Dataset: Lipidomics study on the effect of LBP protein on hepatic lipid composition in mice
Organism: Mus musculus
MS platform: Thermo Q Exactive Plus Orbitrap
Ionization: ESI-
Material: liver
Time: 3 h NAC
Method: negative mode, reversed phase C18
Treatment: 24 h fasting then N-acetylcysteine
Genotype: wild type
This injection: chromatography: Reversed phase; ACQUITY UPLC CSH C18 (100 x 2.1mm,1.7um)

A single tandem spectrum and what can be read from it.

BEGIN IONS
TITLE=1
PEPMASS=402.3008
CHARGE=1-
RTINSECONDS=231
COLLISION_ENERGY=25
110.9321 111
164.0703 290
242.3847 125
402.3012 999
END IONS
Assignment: Tentative composition C25H40NO3-. This scan alone may not settle the call.
